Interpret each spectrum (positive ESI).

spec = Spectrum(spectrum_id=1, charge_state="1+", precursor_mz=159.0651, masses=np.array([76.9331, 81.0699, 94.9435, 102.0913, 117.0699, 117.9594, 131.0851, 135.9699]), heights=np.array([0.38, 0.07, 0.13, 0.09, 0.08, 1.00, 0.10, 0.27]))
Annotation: Reads as inorganic or metal-containing ion. Observed at 7.4 min.

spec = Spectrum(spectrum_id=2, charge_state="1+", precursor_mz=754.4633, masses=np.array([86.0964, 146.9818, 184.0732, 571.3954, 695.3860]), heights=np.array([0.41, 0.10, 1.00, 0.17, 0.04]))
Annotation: Ion formula probably C38H70NNaO10P+. Observed at 7.5 min.
Peak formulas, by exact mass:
86.0964 C5H12N+
146.9818 C2H5NaO4P+

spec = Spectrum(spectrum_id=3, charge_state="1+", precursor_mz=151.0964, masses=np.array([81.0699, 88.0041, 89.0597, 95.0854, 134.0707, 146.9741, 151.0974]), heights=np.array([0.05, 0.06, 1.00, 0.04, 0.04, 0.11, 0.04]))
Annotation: [M+H]+ of C6H14O4, probably Triethylene glycol, OCCOCCOCCO. Observed at 7.4 min.
Structure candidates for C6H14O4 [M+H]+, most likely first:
Triethylene glycol, OCCOCCOCCO: 80%
other: 20%
Peak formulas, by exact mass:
89.0597 C4H9O2+ from *CCOCCO
151.0974 precursor

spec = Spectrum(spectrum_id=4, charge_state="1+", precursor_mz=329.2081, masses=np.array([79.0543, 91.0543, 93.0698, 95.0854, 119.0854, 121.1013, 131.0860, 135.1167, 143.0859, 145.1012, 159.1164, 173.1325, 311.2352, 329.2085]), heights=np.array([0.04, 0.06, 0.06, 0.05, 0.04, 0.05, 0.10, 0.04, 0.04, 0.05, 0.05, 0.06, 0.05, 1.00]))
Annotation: C19H30NaO3+; most likely C19H30O3 as [M+Na]+. No structure assigned. Observed at 7.2 min.
Peak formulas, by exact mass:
79.0543 C6H7+
91.0543 C7H7+
93.0698 C7H9+
95.0854 C7H11+
119.0854 C9H11+
121.1013 C9H13+
131.0860 C10H11+
135.1167 C10H15+
143.0859 C11H11+
145.1012 C11H13+
159.1164 C12H15+
173.1325 C13H17+
329.2085 precursor

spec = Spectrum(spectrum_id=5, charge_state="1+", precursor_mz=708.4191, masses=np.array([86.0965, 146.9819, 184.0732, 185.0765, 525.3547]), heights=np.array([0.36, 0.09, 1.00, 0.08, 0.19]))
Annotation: Ion formula probably C36H64NNaO9P+. Observed at 7.3 min.
Peak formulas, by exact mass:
86.0965 C5H12N+
146.9819 C2H5NaO4P+

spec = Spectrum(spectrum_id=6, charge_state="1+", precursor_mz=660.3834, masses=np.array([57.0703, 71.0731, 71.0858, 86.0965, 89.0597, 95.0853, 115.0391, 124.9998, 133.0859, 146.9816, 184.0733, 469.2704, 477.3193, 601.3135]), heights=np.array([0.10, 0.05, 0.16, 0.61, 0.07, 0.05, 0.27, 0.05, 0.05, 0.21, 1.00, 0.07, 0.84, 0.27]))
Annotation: Ion formula probably C31H60NNaO10P+. Observed at 7.4 min.
Peak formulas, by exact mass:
57.0703 C4H9+
71.0858 C5H11+
86.0965 C5H12N+
89.0597 C4H9O2+
95.0853 C7H11+
115.0391 C5H7O3+
133.0859 C6H13O3+
146.9816 C2H5NaO4P+
469.2704 C23H43NaO6P+

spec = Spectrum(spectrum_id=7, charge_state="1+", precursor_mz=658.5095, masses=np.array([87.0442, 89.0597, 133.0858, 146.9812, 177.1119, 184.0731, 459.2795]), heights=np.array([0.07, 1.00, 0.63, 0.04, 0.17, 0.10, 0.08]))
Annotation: C33H72NO11+; most likely C33H68O11 as [M+NH4]+. No structure assigned. Likely class: Organooxygen compounds. Observed at 7.3 min.
Structure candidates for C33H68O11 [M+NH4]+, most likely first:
C13-Alcohol-10-ethoxylate, CCCCCCCCCCCCCOCCOCCOCCOCCOCCOCCOCCOCCOCCOCCO: 23%
CCCCCCCCCCCC(C)OCCOCCOCCOCCOCCOCCOCCOCCOCCOCCO: 20%
CC(C)CCCCCCCCCCOCCOCCOCCOCCOCCOCCOCCOCCOCCOCCO: 5%
other: 52%
Peak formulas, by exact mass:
87.0442 C4H7O2+
89.0597 C4H9O2+
133.0858 C6H13O3+
177.1119 C8H17O4+
184.0731 C9H12O4+•
459.2795 C20H43O11+

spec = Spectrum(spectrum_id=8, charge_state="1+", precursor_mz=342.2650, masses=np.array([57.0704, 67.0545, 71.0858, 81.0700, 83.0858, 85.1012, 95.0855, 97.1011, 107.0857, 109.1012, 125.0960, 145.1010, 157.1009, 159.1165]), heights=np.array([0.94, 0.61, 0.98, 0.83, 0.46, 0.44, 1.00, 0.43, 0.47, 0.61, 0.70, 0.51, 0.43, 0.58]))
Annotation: Ion formula probably C19H36NO4+. Observed at 7.2 min.
Peak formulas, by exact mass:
57.0704 C4H9+
67.0545 C5H7+
71.0858 C5H11+
81.0700 C6H9+
83.0858 C6H11+
85.1012 C6H13+
95.0855 C7H11+
97.1011 C7H13+
107.0857 C8H11+
109.1012 C8H13+
125.0960 C8H13O+
145.1010 C11H13+
157.1009 C12H13+
159.1165 C12H15+

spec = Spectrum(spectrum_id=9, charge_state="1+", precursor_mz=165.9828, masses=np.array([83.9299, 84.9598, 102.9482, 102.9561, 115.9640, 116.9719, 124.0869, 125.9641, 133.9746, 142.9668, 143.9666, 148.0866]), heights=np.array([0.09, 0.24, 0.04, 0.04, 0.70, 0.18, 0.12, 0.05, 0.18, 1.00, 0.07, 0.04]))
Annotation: Reads as inorganic or metal-containing ion. Observed at 7.2 min.

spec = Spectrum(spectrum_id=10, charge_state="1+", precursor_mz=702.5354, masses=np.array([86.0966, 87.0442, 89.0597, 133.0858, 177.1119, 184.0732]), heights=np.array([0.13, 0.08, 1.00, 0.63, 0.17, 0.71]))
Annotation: Small ions: 133.0858 C6H13O3+, 89.0597 C4H9O2+, 87.0442 C4H7O2+, 86.0966 C5H12N+. Formula: undetermined. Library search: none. Observed at 7.3 min.

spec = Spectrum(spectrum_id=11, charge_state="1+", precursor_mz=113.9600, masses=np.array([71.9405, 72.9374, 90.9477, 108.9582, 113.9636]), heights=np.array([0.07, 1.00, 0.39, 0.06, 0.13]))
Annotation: Reads as inorganic or metal-containing ion. Observed at 7.5 min.

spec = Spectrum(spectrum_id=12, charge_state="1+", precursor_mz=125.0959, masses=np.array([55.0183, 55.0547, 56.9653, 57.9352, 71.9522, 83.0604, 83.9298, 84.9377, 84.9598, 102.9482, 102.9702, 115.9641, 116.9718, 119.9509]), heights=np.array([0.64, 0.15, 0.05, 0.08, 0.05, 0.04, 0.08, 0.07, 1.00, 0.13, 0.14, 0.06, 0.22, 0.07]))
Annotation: Ion formula probably C8H13O+. A better scan would help confirm this. Observed at 7.2 min.

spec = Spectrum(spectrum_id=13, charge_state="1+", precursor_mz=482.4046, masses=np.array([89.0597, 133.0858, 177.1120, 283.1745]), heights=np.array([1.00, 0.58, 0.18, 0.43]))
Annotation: C25H56NO7+; most likely C25H52O7 as [M+NH4]+. No structure assigned. Observed at 7.4 min.
Structure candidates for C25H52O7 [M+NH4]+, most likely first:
CCCCCCCCCCCCCOCCOCCOCCOCCOCCOCCO: 27%
CCCCCCCCCCCC(C)OCCOCCOCCOCCOCCOCCO (in silico): 8%
other: 65%
Peak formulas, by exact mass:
283.1745 C12H27O7+

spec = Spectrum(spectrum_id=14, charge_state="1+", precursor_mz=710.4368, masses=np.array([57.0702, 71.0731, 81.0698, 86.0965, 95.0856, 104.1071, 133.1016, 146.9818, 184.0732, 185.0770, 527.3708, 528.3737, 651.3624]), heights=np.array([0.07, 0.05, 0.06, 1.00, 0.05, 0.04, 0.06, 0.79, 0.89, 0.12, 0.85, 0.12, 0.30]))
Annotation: Ion formula probably C36H66NNaO9P+. This ion alone may not settle the call. Observed at 7.3 min.
Peak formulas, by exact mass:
57.0702 C4H9+
81.0698 C6H9+
86.0965 C5H12N+
95.0856 C7H11+
104.1071 C5H14NO+
133.1016 C10H13+
146.9818 C2H5NaO4P+
651.3624 C33H57NaO9P+ (C3H9N lost)

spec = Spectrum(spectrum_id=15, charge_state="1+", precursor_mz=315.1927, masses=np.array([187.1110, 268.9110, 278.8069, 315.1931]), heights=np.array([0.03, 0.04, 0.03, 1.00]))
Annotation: Ion formula probably C18H28NaO3+. This ion alone may not settle the call. Observed at 7.2 min.

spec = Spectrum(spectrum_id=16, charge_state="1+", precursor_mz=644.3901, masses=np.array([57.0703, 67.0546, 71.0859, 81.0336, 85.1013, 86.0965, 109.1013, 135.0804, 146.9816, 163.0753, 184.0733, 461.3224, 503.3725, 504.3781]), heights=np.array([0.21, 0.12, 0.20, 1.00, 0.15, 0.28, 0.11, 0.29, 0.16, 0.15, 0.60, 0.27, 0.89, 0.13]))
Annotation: Ion formula probably C33H59NO9P+. A better scan would help confirm this. Observed at 7.3 min.
Peak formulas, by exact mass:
57.0703 C4H9+
67.0546 C5H7+
71.0859 C5H11+
81.0336 C5H5O+
85.1013 C6H13+
86.0965 C5H12N+
109.1013 C8H13+
135.0804 C9H11O+
163.0753 C10H11O2+
184.0733 C5H15NO4P+
503.3725 C31H51O5+

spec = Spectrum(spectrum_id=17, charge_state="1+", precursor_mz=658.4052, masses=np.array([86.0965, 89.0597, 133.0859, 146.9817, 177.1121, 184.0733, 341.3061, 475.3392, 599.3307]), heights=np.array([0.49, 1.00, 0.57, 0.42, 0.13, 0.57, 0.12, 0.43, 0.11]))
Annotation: Precursor loses C3H9N to 599.3307. Small ions: 133.0859 C6H13O3+, 89.0597 C4H9O2+, 86.0965 C5H12N+. Formula: undetermined. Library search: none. Observed at 7.3 min.

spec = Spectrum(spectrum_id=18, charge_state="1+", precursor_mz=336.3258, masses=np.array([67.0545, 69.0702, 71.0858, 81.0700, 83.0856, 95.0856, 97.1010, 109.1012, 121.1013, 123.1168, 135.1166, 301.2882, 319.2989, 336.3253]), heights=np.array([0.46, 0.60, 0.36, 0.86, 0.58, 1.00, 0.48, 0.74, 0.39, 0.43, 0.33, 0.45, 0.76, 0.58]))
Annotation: A weak lead: FA 22:2 amide, C22H41NO, [M+H]+. Observed at 7.3 min.
Peak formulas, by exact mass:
67.0545 C5H7+
69.0702 C5H9+
71.0858 C5H11+
81.0700 C6H9+
83.0856 C6H11+
95.0856 C7H11+
97.1010 C7H13+
109.1012 C8H13+
121.1013 C9H13+
123.1168 C9H15+
135.1166 C10H15+
301.2882 C22H37+ (H2O + NH3 lost)
319.2989 C22H39O+ (NH3 lost)
336.3253 precursor

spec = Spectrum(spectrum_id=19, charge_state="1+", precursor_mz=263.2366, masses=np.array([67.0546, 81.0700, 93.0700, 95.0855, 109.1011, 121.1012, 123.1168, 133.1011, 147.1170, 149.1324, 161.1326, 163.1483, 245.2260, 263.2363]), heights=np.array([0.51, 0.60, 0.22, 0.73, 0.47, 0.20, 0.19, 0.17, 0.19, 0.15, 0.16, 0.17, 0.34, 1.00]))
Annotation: Ion formula C18H31O+; adduct and structure open. Observed at 7.3 min.
Peak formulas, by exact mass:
67.0546 C5H7+
81.0700 C6H9+
93.0700 C7H9+
95.0855 C7H11+
109.1011 C8H13+
121.1012 C9H13+
123.1168 C9H15+
133.1011 C10H13+
147.1170 C11H15+
149.1324 C11H17+
161.1326 C12H17+
163.1483 C12H19+
245.2260 C18H29+ (H2O lost)
263.2363 precursor

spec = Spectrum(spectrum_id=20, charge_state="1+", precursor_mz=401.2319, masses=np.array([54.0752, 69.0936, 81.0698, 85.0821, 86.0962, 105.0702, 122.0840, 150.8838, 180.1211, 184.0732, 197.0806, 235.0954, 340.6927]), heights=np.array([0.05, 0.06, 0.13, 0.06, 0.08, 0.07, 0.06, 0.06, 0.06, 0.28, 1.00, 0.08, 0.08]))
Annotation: Ion formula probably C24H33O5+. A better scan would help confirm this. Observed at 7.2 min.
Peak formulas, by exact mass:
81.0698 C6H9+
105.0702 C8H9+
184.0732 C9H12O4+•
197.0806 C10H13O4+
235.0954 C13H15O4+

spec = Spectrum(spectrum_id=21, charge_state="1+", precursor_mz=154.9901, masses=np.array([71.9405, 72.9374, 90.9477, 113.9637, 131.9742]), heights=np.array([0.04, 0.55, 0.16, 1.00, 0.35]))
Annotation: Reads as inorganic or metal-containing ion. Observed at 7.1 min.

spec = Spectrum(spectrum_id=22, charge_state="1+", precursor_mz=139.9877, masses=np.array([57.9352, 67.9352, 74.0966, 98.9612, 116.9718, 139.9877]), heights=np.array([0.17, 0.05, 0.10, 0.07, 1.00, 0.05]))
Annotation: Reads as inorganic or metal-containing ion. A better scan would help confirm this. Observed at 7.4 min.

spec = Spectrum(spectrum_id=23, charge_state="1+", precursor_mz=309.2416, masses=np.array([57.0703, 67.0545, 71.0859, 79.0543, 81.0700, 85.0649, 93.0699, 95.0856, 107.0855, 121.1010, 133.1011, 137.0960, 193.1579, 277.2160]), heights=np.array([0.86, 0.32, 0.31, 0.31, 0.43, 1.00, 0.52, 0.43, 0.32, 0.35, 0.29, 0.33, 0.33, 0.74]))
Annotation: A weak lead: FA 18:3;O methyl ester, C19H32O3, [M+H]+. Observed at 7.4 min.
Peak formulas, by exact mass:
57.0703 C4H9+
67.0545 C5H7+
71.0859 C5H11+
79.0543 C6H7+
81.0700 C6H9+
85.0649 C5H9O+
93.0699 C7H9+
95.0856 C7H11+
107.0855 C8H11+
121.1010 C9H13+
133.1011 C10H13+
137.0960 C9H13O+
193.1579 C13H21O+
277.2160 C18H29O2+ (CH4O lost)

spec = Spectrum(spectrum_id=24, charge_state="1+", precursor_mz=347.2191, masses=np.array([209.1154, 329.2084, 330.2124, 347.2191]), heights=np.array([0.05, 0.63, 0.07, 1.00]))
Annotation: C19H32NaO4+; most likely C19H32O4 as [M+Na]+. No structure assigned. Observed at 7.4 min.
Peak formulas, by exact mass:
209.1154 C10H18NaO3+
329.2084 C19H30NaO3+ (H2O lost)
347.2191 precursor

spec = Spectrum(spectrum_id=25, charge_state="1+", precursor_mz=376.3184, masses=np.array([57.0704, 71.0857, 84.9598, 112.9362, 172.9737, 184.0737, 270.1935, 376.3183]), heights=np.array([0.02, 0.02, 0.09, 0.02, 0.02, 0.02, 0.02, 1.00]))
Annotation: Small ions: 71.0857 C5H11+, 57.0704 C4H9+. Formula: undetermined. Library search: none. Observed at 7.3 min.

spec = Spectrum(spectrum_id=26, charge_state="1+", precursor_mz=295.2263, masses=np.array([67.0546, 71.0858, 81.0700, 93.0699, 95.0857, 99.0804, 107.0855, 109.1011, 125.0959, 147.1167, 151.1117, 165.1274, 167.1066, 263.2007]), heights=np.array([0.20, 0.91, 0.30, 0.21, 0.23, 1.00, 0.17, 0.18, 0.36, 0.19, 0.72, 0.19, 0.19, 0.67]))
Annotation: A weak lead: FA 17:3;O methyl ester, C18H30O3, [M+H]+. Observed at 7.2 min.
Peak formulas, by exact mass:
67.0546 C5H7+
71.0858 C5H11+
81.0700 C6H9+
93.0699 C7H9+
95.0857 C7H11+
99.0804 C6H11O+
107.0855 C8H11+
109.1011 C8H13+
125.0959 C8H13O+
147.1167 C11H15+
151.1117 C10H15O+
165.1274 C11H17O+
167.1066 C10H15O2+
263.2007 C17H27O2+ (CH4O lost)

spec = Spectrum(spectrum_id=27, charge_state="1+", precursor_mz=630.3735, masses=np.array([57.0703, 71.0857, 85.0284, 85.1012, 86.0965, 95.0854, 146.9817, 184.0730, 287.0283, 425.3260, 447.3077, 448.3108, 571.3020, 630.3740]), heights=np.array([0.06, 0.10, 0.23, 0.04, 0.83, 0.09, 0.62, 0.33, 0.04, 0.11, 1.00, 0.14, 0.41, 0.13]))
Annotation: A weak lead: PC 22:1;O, C30H58NO9P, [M+Na]+. Observed at 7.2 min.
Peak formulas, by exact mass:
57.0703 C4H9+
71.0857 C5H11+
85.0284 C4H5O2+
85.1012 C6H13+
86.0965 C5H12N+
95.0854 C7H11+
146.9817 C2H5NaO4P+
287.0283 C9H13NaO7P+
425.3260 C25H45O5+
447.3077 C25H44NaO5+
571.3020 C27H49NaO9P+ (C3H9N lost)
630.3740 precursor

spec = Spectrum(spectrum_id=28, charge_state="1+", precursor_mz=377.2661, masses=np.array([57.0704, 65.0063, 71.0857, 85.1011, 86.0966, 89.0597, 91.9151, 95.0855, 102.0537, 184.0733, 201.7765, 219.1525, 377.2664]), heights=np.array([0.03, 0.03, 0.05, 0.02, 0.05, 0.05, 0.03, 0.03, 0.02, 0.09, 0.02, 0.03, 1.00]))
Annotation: Small ions: 95.0855 C7H11+, 89.0597 C4H9O2+, 86.0966 C5H12N+, 85.1011 C6H13+, 71.0857 C5H11+, 57.0704 C4H9+. Formula: undetermined. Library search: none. Observed at 7.2 min.

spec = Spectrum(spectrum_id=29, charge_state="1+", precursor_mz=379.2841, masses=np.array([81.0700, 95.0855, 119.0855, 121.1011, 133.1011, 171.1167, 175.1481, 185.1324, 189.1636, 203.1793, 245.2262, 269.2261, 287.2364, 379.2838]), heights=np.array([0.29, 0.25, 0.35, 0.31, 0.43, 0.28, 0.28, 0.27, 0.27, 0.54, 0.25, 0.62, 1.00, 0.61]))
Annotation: C23H39O4+; most likely C23H38O4 as [M+H]+. No structure assigned. Observed at 7.4 min.
Peak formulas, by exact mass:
81.0700 C6H9+
95.0855 C7H11+
119.0855 C9H11+
121.1011 C9H13+
133.1011 C10H13+
171.1167 C13H15+
175.1481 C13H19+
185.1324 C14H17+
189.1636 C14H21+
203.1793 C15H23+
245.2262 C18H29+
269.2261 C20H29+
287.2364 C20H31O+ (C3H8O3 lost)
379.2838 precursor

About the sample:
Source: Mus musculus
Mass spectrometer: Q Exactive
Preparation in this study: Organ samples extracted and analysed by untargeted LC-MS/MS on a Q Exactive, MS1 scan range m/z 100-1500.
Material: heart
Sex: female
Title: ABX 3D Mouse Plates 22-28
